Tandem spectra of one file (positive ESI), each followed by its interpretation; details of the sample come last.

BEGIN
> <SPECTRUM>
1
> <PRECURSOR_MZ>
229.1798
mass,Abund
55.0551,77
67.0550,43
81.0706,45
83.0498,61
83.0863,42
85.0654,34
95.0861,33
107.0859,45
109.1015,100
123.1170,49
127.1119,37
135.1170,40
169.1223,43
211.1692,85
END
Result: Main product ions: 211.1692 C13H23O2+, 109.1015 C8H13+, 83.0498 C5H7O+, 55.0551 C4H7+. Likely formula C13H24O3 ([M+H]+, ion C13H25O3+). (p = 0.86). Energy setting: 27.5.

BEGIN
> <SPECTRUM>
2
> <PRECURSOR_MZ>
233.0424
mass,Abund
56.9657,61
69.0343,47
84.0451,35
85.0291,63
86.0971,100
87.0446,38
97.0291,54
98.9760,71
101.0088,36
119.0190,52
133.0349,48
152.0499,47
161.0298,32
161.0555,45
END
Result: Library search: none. No confident formula. Fragments with one fitting formula: 87.0446 C4H7O2+. Energy setting: 27.5.

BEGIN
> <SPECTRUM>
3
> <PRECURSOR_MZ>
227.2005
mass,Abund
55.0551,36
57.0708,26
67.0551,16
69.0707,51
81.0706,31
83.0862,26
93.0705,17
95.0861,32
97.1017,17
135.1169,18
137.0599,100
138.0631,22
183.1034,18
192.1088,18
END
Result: Fragment formulas: 95.0861 C7H11+, 69.0707 C5H9+, 55.0551 C4H7+. Ion formula C14H27O2+; adduct and structure open. Likely class: Fatty Acyls. (p = 1.00). Energy setting: 27.5.

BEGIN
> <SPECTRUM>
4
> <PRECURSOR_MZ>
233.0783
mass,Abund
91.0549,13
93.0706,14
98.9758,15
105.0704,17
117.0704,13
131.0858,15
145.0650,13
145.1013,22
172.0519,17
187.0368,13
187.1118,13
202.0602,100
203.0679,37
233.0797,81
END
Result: Assigned ions: 203.0679 C10H12NaO3+, 131.0858 C10H11+, 117.0704 C9H9+, 105.0704 C8H9+, 93.0706 C7H9+, 91.0549 C7H7+. Best ion formula, uncertain: C11H14NaO4+. (p = 0.57). Energy setting: 27.5.

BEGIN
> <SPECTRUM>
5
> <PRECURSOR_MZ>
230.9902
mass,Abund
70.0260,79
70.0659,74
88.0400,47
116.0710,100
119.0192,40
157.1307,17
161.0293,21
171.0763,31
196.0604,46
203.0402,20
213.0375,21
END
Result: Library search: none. No confident formula. Energy setting: 27.5.

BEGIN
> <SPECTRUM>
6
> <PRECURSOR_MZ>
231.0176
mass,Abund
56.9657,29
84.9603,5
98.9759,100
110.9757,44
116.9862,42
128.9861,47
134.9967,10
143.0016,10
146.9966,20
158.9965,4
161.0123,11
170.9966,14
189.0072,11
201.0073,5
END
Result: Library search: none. No confident formula. Losses from the precursor: C2H2O to 189.0072, C2H4O2 to 170.9966, C5H8O4 to 98.9759. Energy setting: 27.5.

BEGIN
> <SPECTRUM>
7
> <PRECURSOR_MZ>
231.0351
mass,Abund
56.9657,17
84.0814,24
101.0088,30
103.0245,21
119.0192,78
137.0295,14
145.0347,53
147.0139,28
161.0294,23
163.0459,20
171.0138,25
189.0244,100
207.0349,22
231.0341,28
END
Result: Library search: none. No confident formula. Losses from the precursor: C2H2O to 189.0244, C2H4O2 to 171.0138, C3H2O3 to 145.0347. Energy setting: 27.5.

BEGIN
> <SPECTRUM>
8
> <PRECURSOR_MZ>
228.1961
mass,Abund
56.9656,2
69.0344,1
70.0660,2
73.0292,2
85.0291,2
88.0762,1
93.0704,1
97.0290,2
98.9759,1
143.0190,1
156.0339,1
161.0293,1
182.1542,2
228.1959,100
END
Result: Fragments: 182.1542 C11H20NO+, 97.0290 C5H5O2+, 93.0704 C7H9+, 85.0291 C4H5O2+, 73.0292 C3H5O2+, 70.0660 C4H8N+. Best ion formula, uncertain: C13H26NO2+. (p = 0.86). Energy setting: 27.5.

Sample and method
Species named by the depositors: Ilex latifolia
Mass spectrometer: Q Exactive
Dataset: Reference metabolome of Ilex latifolia, several tissues, redundant spectra removed
